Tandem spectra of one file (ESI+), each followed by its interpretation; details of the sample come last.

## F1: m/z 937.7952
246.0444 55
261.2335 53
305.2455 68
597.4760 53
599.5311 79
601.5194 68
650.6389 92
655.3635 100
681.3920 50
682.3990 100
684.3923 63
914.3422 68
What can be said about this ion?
Composition C59H105N2O6+; not identified further. This ion alone may not settle the call. RT = 501 s Collision energy 20.

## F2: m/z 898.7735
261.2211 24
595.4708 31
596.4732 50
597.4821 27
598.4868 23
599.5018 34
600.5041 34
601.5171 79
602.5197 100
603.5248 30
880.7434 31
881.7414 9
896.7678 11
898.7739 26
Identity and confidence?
Composition C57H102NO6+; not identified further. What was isolated is the M+2 isotope of that ion. RT = 502 s Collision energy 20.

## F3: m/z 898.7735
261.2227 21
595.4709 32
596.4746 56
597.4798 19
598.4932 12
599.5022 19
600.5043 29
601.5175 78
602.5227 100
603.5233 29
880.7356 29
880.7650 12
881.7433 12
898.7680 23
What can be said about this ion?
Composition C57H102NO6+; not identified further. Likely class: Glycerolipids. What was isolated is the M+2 isotope of that ion. Estimated probability 0.97. RT = 503 s Collision energy 20.

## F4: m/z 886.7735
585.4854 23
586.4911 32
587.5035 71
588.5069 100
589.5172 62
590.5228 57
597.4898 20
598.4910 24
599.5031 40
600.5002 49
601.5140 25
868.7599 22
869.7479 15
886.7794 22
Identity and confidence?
Composition C56H102NO6+; not identified further. Likely class: Glycerolipids. What was isolated is the M+2 isotope of that ion. Estimated probability 0.93. RT = 503 s Collision energy 20.

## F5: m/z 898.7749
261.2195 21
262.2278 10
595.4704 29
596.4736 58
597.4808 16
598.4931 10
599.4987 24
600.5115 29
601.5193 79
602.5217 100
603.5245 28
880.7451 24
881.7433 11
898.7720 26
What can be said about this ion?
Composition C57H102NO6+; not identified further. What was isolated is the M+2 isotope of that ion. RT = 504 s Collision energy 20.

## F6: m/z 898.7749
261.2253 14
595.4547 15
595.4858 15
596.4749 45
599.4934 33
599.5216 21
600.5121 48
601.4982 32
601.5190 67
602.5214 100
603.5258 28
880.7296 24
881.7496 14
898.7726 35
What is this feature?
Composition C57H104NO6+; not identified further. A better scan would help confirm this. RT = 506 s Collision energy 20.

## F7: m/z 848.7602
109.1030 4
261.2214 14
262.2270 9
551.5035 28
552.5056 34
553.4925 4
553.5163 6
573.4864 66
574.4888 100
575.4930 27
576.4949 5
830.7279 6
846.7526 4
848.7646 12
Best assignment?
Composition C53H100NO6+; not identified further. What was isolated is the M+2 isotope of that ion. RT = 507 s Collision energy 20.

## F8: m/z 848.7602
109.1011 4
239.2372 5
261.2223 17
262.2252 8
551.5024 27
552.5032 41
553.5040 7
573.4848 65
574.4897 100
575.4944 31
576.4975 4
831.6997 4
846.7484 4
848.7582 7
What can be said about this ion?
Composition C53H100NO6+; not identified further. What was isolated is the M+2 isotope of that ion. RT = 508 s Collision energy 20.

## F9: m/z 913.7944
122.1105 44
161.1374 48
305.2516 39
598.4885 82
599.4866 40 C38H65NO4+•
599.5095 59
613.5204 36 C40H69O4+
614.5209 100
615.5234 41
615.5458 43 C39H71N2O3+
616.5279 81 C39H70NO4+
894.7719 37 C57H102N2O5+•
895.7400 48
911.8013 66
Which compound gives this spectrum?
Best ion formula, uncertain: C57H105N2O6+. This ion alone may not settle the call. Estimated probability 0.86. RT = 508 s Collision energy 20.

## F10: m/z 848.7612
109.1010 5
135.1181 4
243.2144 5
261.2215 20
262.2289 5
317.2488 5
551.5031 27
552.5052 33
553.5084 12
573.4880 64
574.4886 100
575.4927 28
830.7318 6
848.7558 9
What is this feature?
Best ion formula, uncertain: C53H100NO6+. What was isolated is the M+2 isotope of that ion. RT = 509 s Collision energy 20.

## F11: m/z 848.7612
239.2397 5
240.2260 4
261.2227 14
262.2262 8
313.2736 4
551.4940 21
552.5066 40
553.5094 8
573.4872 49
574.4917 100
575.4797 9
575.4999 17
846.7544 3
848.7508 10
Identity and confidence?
Best ion formula, uncertain: C53H100NO6+. What was isolated is the M+2 isotope of that ion. Estimated probability 0.83. RT = 510 s Collision energy 20.

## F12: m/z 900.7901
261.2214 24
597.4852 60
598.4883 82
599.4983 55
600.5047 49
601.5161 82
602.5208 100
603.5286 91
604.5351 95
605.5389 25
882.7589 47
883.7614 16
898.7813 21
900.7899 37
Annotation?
Composition C57H104NO6+; not identified further. What was isolated is the M+2 isotope of that ion. RT = 520 s Collision energy 20.

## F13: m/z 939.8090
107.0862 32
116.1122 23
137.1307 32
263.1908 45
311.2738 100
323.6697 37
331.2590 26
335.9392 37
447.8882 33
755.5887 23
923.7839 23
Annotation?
Composition C59H107N2O6+; not identified further. This ion alone may not settle the call. RT = 520 s Collision energy 20.

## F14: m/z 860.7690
261.2235 25
563.4988 41
565.5034 79
565.5302 30
566.5216 31
573.4760 88 C36H63NO4+•
574.4781 33
576.4974 26 C36H66NO4+
587.4967 100
588.5085 45 C38H68O4+•
601.5107 40 C38H67NO4+•
603.5392 96 C39H71O4+
604.5338 31 C38H70NO4+
860.7629 40 precursor
Annotation?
Composition C54H102NO6+; not identified further. Likely class: Glycerolipids. Estimated probability 0.94. RT = 521 s Collision energy 20.

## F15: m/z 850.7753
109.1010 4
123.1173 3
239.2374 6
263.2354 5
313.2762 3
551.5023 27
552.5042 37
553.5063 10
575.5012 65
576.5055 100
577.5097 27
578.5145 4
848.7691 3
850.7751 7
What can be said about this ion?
Composition C53H102NO6+; not identified further. What was isolated is the M+2 isotope of that ion. RT = 524 s Collision energy 20.

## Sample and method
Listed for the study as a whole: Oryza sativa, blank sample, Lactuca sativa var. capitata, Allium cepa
Acquired on: Waters Xevo G2 Q-Tof
This injection: cultivar: Tsurunoko; organism: Glycine max; tissue: seed
Project: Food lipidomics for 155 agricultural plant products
